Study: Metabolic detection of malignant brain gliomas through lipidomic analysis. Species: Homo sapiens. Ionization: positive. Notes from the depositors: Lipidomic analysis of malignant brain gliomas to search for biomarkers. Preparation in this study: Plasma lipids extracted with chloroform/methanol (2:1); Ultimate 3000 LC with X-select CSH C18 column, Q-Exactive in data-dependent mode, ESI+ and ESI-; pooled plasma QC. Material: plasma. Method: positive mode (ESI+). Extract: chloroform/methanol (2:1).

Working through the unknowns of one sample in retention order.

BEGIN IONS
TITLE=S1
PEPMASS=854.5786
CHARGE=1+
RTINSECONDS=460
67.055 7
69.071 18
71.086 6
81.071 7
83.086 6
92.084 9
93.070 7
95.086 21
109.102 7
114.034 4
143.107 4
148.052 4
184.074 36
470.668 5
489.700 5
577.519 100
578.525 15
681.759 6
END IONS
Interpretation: Ion formula probably C43H85NO13P+. A better scan would help confirm this.

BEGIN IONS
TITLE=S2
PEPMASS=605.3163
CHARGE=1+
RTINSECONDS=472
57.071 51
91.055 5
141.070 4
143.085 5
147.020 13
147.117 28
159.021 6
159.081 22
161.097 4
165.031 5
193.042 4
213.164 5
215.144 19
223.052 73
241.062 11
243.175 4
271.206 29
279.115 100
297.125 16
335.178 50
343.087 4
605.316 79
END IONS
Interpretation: C33H50O6P2, seen as [M+H]+; assigned to Bis (2,4-di-tert-butylphenyl) pentaerythritol diphosphite, CC(C)(C)c1ccc(OP2OCC3(CO2)COP(Oc2ccc(C(C)(C)C)cc2C(C)(C)C)OC3)c(C(C)(C)C)c1. Likely class: Benzene and substituted derivatives. Estimated probability 0.95.
Annotated peaks: m/z 57.071 C4H9+ from *C(C)(C)C | m/z 91.055 C7H7+ | m/z 143.085 C11H11+ | m/z 147.020 C5H8O3P+ | m/z 147.117 C11H15+ | m/z 159.021 C6H8O3P+ | m/z 159.081 C11H11O+ | m/z 213.164 C16H21+ | m/z 215.144 C15H19O+ | m/z 223.052 C11H12O3P+ | m/z 271.206 C19H27O+ | m/z 343.087 C15H21O5P2+ | m/z 605.316 C33H51O6P2+ (precursor)
Ranked candidates for C33H50O6P2 [M+H]+: Bis (2,4-di-tert-butylphenyl) pentaerythritol diphosphite, CC(C)(C)c1ccc(OP2OCC3(CO2)COP(Oc2ccc(C(C)(C)C)cc2C(C)(C)C)OC3)c(C(C)(C)C)c1 0.95 | not listed 0.05

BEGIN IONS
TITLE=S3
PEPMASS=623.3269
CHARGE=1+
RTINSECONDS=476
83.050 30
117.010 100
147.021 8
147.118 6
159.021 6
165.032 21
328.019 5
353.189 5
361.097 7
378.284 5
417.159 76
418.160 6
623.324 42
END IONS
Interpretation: Ion formula probably C33H53O7P2+. Another ion of the same compound would help confirm this. Estimated probability 0.75.
Annotated peaks: m/z 83.050 C5H7O+ | m/z 147.021 C5H8O3P+ | m/z 147.118 C11H15+ | m/z 159.021 C6H8O3P+ | m/z 165.032 C5H10O4P+ | m/z 353.189 C19H30O4P+ | m/z 361.097 C15H23O6P2+ | m/z 623.324 C33H53O7P2+ (precursor)

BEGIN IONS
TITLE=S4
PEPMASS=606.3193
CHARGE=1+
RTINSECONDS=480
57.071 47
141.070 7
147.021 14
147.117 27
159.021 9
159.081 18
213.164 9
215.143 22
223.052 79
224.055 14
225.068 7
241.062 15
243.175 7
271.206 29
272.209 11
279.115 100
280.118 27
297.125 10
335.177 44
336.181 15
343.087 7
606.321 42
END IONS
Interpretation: Likely Bis (2,4-di-tert-butylphenyl) pentaerythritol diphosphite, CC(C)(C)c1ccc(OP2OCC3(CO2)COP(Oc2ccc(C(C)(C)C)cc2C(C)(C)C)OC3)c(C(C)(C)C)c1 (C33H50O6P2, [M+H]+). What was isolated is the M+1 isotope of that ion. Estimated probability 0.72.

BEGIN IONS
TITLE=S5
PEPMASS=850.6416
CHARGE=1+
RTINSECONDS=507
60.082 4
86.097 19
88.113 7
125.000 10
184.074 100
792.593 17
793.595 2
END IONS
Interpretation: Small ions: 88.113 C5H14N+, 86.097 C5H12N+. Formula: undetermined. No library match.

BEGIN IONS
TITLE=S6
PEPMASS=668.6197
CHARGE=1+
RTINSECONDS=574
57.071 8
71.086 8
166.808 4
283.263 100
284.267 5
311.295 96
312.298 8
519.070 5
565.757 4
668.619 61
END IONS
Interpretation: The ion is C41H82NO5+.

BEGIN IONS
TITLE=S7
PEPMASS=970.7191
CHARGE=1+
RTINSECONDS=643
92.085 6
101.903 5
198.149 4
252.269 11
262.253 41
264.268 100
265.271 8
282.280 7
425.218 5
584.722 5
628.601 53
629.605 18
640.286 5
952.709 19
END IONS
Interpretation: The ion is C54H100NO13+.

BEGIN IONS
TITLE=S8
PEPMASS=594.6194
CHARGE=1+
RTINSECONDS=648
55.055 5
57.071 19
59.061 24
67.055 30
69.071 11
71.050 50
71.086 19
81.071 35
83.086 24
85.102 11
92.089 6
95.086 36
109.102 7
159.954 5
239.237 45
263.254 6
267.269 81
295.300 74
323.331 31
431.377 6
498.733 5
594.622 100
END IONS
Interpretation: Candidate ion formulas, none certain: C39H80NO2+, score 0.88. If right, neutral C39H79NO2, [M+H]+. If C39H80NO2+: peaks explained: 323.331 C22H43O+, 295.300 C20H39O+, 267.269 C18H35O+, 109.102 C8H13+, 95.086 C7H11+, 85.102 C6H13+, 83.086 C6H11+, 81.071 C6H9+, 71.086 C5H11+, 71.050 C4H7O+, 69.071 C5H9+, 67.055 C5H7+, 57.071 C4H9+, 55.055 C4H7+. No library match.
